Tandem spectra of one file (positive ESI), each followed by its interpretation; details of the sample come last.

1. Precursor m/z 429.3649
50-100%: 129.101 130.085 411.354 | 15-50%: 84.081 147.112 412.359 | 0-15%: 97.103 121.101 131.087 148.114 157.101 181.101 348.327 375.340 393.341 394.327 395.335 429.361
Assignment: Neutral losses: H2O to 411.354. Fragments with one fitting formula: 147.112 C6H15N2O2+, 84.081 C5H10N+. Possible markers: 84.081 (lysine or pipecolate immonium). RT = 328 s

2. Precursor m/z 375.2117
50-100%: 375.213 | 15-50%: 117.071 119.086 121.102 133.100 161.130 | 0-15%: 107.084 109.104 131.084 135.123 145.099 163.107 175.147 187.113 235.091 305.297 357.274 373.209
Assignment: Fragments with one fitting formula: 163.107 C6H15N2O3+, 133.100 C10H13+, 119.086 C9H11+. RT = 328 s

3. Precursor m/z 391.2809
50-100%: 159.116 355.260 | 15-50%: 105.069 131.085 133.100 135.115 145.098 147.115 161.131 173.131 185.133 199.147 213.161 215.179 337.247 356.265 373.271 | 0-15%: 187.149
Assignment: Neutral losses: H2O to 373.271, 2 H2O to 355.260. Fragments with one fitting formula: 161.131 C12H17+, 159.116 C12H15+, 133.100 C10H13+, 131.085 C10H11+, 105.069 C8H9+. Candidate ion formulas, none certain: C19H39N2O6+ (score 0.24, explains 77%); C22H40NaO4+ (score 0.13, explains 82%). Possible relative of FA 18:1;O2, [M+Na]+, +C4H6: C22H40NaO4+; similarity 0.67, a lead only. RT = 330 s

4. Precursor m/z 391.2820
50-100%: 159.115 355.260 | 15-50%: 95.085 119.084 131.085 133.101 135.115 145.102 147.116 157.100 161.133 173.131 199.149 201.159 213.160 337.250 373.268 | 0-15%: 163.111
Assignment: The ion is C24H39O4+. A better scan would help confirm this. RT = 331 s

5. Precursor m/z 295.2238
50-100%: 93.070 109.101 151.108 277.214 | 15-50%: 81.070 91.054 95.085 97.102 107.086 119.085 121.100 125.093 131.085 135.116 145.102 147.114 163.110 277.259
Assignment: Fragments with one fitting formula: 97.102 C7H13+, 95.085 C7H11+, 93.070 C7H9+, 91.054 C7H7+, 81.070 C6H9+. Possible markers: 91.054 (benzyl or tropylium). RT = 347 s

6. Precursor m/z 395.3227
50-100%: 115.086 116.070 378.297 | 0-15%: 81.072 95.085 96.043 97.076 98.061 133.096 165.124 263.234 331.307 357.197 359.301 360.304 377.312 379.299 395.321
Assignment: Neutral losses: NH3 to 378.297, H2O to 377.312, 2 H2O to 359.301. Fragments with one fitting formula: 133.096 C5H13N2O2+, 116.070 C5H10NO2+, 115.086 C5H11N2O+, 97.076 C5H9N2+. Candidate ion formulas, none certain: C18H43N4O5+ (score 0.20, explains 74%); C21H44N2NaO3+ (score 0.08, explains 71%). RT = 354 s

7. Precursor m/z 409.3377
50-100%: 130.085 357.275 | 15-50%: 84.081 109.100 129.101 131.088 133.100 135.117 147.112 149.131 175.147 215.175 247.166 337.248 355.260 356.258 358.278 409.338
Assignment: Fragments with one fitting formula: 149.131 C11H17+, 147.112 C6H15N2O2+, 135.117 C10H15+, 133.100 C10H13+, 84.081 C5H10N+. Possible markers: 84.081 (lysine or pipecolate immonium). RT = 360 s

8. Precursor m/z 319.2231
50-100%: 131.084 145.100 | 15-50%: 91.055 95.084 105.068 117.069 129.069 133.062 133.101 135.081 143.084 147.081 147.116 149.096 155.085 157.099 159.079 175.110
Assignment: Fragments with one fitting formula: 117.069 C9H9+, 91.055 C7H7+. Possible markers: 91.055 (benzyl or tropylium). RT = 360 s

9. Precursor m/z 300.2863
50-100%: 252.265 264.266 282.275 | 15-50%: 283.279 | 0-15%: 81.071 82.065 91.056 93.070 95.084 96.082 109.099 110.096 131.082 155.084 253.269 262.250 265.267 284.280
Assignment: Neutral losses: H2O to 282.275, 2 H2O to 264.266. RT = 361 s

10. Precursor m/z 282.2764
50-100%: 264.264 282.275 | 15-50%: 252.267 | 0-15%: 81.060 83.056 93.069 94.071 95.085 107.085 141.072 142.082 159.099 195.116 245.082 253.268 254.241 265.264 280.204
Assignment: Fragments with one fitting formula: 95.085 C7H11+. RT = 361 s

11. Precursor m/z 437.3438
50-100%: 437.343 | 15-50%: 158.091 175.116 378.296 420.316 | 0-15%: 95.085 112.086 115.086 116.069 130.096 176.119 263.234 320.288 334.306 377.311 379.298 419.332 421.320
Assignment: Neutral losses: NH3 to 420.316. Fragments with one fitting formula: 115.086 C5H11N2O+, 112.086 C5H10N3+, 95.085 C7H11+. RT = 362 s

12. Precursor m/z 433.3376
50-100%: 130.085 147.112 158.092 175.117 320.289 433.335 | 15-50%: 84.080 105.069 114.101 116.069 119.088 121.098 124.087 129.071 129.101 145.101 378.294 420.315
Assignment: Fragments with one fitting formula: 158.092 C6H12N3O2+, 147.112 C6H15N2O2+, 145.101 C11H13+, 105.069 C8H9+, 84.080 C5H10N+. Possible markers: 84.080 (lysine or pipecolate immonium). RT = 363 s

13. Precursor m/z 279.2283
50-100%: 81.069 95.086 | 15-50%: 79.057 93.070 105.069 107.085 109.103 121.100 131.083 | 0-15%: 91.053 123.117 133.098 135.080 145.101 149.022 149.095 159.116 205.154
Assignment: No confident match or formula. RT = 373 s

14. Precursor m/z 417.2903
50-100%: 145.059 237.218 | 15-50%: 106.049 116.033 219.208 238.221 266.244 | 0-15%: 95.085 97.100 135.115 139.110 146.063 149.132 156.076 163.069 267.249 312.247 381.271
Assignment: Fragments with one fitting formula: 156.076 C6H10N3O2+, 149.132 C11H17+, 95.085 C7H11+. RT = 375 s

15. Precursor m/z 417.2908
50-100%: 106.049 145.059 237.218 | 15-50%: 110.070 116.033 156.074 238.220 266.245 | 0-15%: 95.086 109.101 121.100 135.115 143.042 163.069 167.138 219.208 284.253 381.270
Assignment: Fragments with one fitting formula: 121.100 C9H13+, 109.101 C8H13+, 106.049 C3H8NO3+, 95.086 C7H11+. RT = 377 s

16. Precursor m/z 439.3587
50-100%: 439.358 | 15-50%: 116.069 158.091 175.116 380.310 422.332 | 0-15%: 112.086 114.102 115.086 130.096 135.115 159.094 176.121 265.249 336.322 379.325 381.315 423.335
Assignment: Neutral losses: NH3 to 422.332. Fragments with one fitting formula: 115.086 C5H11N2O+, 114.102 C5H12N3+, 112.086 C5H10N3+. RT = 381 s

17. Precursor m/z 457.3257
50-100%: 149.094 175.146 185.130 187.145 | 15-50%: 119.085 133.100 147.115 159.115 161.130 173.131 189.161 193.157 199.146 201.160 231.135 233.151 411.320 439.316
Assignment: Neutral losses: H2O to 439.316, CH2O2 to 411.320. Fragments with one fitting formula: 119.085 C9H11+. RT = 383 s

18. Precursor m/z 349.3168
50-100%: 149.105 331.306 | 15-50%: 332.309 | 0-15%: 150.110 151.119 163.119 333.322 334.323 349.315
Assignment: Neutral losses: H2O to 331.306. Candidate ion formulas, none certain: C17H41N4O3+ (score 0.20, explains 79%). RT = 386 s

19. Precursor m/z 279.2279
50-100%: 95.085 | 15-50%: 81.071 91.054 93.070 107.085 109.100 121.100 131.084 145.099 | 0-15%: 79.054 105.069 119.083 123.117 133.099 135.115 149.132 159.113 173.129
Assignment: Fragments with one fitting formula: 79.054 C6H7+. RT = 389 s

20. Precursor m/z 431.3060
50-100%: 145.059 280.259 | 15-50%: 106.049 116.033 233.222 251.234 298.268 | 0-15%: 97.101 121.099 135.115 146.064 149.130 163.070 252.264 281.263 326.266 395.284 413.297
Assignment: Neutral losses: 2 H2O to 395.284. Fragments with one fitting formula: 97.101 C7H13+. RT = 390 s

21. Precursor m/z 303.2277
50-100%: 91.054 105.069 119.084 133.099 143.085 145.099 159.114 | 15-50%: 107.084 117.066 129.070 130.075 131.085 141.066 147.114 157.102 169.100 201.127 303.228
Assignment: Fragments with one fitting formula: 91.054 C7H7+. Possible markers: 91.054 (benzyl or tropylium). RT = 390 s

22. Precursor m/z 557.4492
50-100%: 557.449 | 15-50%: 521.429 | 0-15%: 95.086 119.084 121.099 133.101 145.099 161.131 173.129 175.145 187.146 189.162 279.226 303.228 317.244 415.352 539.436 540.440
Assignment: Neutral losses: 2 H2O to 521.429. Fragments with one fitting formula: 133.101 C10H13+, 95.086 C7H11+. RT = 391 s

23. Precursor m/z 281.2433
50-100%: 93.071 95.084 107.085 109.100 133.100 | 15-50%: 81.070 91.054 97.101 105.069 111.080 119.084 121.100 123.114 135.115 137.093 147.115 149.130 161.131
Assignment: Fragments with one fitting formula: 81.070 C6H9+. RT = 397 s

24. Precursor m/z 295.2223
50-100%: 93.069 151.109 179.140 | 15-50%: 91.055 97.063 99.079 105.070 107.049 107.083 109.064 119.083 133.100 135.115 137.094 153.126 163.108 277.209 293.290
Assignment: Fragments with one fitting formula: 93.069 C7H9+, 91.055 C7H7+. Possible markers: 91.055 (benzyl or tropylium). RT = 399 s

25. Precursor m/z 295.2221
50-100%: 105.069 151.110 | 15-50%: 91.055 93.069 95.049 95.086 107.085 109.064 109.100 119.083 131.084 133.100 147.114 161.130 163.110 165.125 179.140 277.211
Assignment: Neutral losses: H2O to 277.211. Fragments with one fitting formula: 95.086 C7H11+, 93.069 C7H9+, 91.055 C7H7+. Possible markers: 91.055 (benzyl or tropylium). RT = 402 s

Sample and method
Species: Mus musculus
Instrument: impact
Study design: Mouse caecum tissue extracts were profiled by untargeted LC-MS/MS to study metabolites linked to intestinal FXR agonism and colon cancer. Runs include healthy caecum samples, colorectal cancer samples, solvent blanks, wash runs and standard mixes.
Extract: methanol-water (1:1)
Health: healthy
Method: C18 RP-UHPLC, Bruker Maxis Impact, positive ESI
Material: caecum tissue
Study: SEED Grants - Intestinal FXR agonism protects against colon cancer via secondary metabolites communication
